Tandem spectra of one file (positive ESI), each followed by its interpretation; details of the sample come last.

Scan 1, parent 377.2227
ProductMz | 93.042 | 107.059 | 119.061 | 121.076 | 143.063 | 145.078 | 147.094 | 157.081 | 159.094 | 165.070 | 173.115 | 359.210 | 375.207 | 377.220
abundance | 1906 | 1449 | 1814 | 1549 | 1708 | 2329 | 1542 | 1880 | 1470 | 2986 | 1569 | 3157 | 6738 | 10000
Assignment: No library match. Tentative formulas, best first: C16H33N4O4S+, score 0.53. Top candidate: [M+H]+ of C16H32N4O4S. Assuming C16H33N4O4S+: main product ions: 359.210 C16H31N4O3S+, 165.070 C13H9+, 147.094 C6H15N2S+, 143.063 C6H11N2S+, 119.061 C7H7N2+. Retention time: 3.4 min.

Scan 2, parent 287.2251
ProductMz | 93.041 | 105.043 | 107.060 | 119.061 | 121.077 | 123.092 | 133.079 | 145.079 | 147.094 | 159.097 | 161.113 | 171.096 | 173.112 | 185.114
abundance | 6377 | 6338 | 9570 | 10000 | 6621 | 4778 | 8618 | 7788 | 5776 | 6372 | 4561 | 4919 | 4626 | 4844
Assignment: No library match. No formula scored well. By mass alone: 119.061 C7H7N2+. Retention time: 3.5 min.

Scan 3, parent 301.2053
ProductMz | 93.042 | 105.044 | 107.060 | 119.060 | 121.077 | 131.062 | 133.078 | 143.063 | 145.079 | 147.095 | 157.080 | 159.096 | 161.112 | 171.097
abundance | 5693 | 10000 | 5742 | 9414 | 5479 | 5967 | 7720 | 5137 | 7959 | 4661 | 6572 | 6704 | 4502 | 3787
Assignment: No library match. No formula scored well. Retention time: 3.8 min.

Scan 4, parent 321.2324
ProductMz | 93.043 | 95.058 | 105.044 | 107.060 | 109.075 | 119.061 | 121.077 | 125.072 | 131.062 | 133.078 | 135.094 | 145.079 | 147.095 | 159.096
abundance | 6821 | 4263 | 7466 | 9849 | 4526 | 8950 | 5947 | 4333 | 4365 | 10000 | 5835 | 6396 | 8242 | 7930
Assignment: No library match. No formula scored well. Retention time: 3.9 min.

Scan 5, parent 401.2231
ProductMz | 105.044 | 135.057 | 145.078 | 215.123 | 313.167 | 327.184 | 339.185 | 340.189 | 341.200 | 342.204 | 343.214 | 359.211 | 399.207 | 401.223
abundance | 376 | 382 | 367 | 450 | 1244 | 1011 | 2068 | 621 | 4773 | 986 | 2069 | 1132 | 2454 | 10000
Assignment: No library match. No formula scored well. Mass differences fit C2H2O to 359.211, C2H4O2 to 341.200. Retention time: 4.0 min.

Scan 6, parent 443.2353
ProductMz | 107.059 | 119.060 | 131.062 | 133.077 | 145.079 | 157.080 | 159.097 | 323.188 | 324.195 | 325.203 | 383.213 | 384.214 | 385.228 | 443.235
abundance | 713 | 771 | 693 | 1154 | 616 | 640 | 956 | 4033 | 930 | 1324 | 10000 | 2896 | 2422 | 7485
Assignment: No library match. No formula scored well. Mass differences fit C2H4O2 to 383.213. By mass alone: 119.060 C7H7N2+. Retention time: 4.3 min.

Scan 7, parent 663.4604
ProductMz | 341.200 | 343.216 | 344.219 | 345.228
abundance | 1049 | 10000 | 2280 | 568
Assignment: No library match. Tentative formulas, best first: C37H63N2O8+, score 0.10. Retention time: 4.4 min.

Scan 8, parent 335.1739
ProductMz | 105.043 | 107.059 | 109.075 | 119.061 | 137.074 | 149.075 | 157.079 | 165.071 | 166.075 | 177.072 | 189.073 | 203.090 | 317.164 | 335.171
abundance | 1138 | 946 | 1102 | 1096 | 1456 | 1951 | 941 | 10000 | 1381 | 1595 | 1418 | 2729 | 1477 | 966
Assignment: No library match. No formula scored well. Mass differences fit H2O to 317.164. By mass alone: 119.061 C7H7N2+. Retention time: 4.7 min.

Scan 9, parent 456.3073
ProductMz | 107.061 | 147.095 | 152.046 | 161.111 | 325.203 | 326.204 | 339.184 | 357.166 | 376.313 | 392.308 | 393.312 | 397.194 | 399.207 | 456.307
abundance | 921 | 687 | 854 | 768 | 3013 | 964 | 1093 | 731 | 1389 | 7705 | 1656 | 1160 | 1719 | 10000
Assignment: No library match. No formula scored well. By mass alone: 152.046 C6H6N3O2+, 107.061 C6H7N2+. Retention time: 4.8 min.

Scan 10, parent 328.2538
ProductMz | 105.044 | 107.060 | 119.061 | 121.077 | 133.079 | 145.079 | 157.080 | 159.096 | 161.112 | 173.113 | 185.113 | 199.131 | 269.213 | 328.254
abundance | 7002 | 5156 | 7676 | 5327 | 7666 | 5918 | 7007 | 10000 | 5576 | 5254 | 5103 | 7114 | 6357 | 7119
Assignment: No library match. No formula scored well. By mass alone: 119.061 C7H7N2+, 107.060 C6H7N2+. Retention time: 5.0 min.

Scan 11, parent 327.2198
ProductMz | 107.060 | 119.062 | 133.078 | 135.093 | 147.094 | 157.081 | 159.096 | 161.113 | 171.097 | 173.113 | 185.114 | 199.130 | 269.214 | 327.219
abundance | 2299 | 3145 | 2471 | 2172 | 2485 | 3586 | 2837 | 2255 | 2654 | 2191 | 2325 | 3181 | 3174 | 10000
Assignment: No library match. No formula scored well. Retention time: 5.2 min.

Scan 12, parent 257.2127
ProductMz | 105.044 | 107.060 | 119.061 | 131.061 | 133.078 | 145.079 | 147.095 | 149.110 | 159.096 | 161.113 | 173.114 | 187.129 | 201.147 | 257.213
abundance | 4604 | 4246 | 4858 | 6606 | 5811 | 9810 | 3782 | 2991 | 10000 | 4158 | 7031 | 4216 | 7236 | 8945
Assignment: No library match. No formula scored well. Retention time: 5.8 min.

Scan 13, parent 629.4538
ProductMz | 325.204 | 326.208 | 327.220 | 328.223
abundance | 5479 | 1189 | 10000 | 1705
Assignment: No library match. Tentative formulas, best first: C37H61N2O6+, score 0.47. Retention time: 5.9 min.

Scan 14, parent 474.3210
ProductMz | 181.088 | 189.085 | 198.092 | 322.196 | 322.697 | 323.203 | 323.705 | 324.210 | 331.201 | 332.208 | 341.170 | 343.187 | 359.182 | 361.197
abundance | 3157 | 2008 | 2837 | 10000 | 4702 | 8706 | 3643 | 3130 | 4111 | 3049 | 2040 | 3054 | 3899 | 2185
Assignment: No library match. No formula scored well. Retention time: 5.9 min.

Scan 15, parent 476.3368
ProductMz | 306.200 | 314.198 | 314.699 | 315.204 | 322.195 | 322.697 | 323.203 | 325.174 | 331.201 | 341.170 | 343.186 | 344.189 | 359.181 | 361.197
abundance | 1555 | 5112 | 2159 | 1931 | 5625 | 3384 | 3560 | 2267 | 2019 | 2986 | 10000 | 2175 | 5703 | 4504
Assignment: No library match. No formula scored well. Retention time: 6.0 min.

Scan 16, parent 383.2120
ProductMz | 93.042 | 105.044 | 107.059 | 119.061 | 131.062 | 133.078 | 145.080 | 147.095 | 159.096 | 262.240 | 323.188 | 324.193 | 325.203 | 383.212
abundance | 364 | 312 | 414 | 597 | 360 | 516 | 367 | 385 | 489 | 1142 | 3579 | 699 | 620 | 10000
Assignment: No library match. No formula scored well. By mass alone: 119.061 C7H7N2+. Retention time: 6.3 min.

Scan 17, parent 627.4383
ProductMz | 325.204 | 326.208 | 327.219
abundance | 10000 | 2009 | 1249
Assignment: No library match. Tentative formulas, best first: C37H59N2O6+, score 0.22. Retention time: 6.4 min.

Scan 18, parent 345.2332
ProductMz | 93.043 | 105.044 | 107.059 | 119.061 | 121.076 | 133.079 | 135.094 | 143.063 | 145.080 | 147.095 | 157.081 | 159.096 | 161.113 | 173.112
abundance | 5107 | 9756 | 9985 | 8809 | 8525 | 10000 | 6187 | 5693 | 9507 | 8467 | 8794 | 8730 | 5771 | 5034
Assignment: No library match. No formula scored well. Retention time: 6.6 min.

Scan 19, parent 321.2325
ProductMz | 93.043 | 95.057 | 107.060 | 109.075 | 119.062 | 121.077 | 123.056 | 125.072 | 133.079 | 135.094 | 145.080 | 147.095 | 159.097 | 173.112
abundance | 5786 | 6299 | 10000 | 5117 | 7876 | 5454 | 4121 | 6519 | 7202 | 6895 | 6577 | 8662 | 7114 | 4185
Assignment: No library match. No formula scored well. Retention time: 6.6 min.

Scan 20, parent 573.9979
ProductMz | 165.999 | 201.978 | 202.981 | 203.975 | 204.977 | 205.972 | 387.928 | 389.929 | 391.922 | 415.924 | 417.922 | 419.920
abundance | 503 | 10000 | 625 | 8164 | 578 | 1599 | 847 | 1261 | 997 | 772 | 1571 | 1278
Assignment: Reads as inorganic or metal-containing ion. Retention time: 6.7 min.

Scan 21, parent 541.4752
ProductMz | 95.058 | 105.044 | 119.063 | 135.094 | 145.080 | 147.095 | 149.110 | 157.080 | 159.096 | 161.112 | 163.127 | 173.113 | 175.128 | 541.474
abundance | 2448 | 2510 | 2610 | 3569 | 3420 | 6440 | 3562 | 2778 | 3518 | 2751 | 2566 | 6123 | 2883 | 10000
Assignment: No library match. No formula scored well. By mass alone: 105.044 C6H5N2+. Retention time: 6.9 min.

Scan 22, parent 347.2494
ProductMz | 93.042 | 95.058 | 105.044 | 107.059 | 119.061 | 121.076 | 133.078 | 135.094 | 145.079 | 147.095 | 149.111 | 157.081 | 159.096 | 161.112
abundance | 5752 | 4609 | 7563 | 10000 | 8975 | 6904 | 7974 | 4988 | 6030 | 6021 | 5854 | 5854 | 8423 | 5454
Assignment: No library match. No formula scored well. By mass alone: 119.061 C7H7N2+. Retention time: 6.9 min.

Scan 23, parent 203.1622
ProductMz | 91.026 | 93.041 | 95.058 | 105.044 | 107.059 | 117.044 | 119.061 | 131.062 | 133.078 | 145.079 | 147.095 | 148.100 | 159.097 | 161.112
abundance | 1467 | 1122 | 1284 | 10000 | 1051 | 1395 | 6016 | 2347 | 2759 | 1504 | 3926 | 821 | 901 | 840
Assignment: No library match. No formula scored well. Retention time: 7.1 min.

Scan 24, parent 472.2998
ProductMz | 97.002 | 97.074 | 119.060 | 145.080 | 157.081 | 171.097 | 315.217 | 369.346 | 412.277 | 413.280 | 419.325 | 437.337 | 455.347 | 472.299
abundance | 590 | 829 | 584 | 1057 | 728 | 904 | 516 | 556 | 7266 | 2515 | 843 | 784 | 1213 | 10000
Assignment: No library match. No formula scored well. Mass differences fit C2H4O2 to 412.277. By mass alone: 119.060 C7H7N2+. Retention time: 7.1 min.

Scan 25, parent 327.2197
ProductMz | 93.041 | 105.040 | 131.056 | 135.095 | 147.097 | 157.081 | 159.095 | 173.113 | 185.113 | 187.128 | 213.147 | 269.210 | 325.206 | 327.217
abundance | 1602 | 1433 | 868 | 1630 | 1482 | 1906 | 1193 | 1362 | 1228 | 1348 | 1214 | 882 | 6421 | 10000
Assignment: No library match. No formula scored well. Retention time: 7.2 min.

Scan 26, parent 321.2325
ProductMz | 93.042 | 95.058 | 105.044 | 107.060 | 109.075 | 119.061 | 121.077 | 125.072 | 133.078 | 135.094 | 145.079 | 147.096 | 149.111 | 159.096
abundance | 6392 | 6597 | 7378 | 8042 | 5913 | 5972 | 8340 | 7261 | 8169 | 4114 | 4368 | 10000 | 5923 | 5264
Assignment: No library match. No formula scored well. Retention time: 7.3 min.

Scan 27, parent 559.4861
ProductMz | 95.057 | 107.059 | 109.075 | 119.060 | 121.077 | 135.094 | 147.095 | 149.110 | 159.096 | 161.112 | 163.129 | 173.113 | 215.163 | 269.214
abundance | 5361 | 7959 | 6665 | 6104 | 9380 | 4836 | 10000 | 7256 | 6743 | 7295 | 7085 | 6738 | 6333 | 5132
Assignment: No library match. No formula scored well. By mass alone: 119.060 C7H7N2+, 109.075 C6H9N2+. Retention time: 7.5 min.

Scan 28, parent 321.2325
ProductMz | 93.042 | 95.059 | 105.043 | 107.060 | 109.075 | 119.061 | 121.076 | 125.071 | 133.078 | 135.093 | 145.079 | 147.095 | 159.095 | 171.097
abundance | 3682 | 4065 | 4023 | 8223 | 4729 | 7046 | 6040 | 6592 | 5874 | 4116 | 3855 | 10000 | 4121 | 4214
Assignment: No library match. No formula scored well. By mass alone: 119.061 C7H7N2+. Retention time: 7.7 min.

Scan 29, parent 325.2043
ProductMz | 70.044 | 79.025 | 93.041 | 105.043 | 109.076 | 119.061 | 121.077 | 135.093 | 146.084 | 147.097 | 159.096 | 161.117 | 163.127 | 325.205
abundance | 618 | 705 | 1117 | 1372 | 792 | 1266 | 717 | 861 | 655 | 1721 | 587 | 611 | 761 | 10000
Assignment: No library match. No formula scored well. By mass alone: 119.061 C7H7N2+, 109.076 C6H9N2+. Retention time: 7.7 min.

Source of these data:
Organism or sample type: Sarcophyton glaucum
Acquired on: maXis
Material: soft coral crude extract
Method: C18 reverse phase, ESI positive, maXis
Extract: dichloromethane-methanol (1:1)
Latitude and longitude as deposited: 7.83 N, 134.52 E
Strain: S. glaucum clade F
Title: Sarcophyton coral samples from Palau
MassIVE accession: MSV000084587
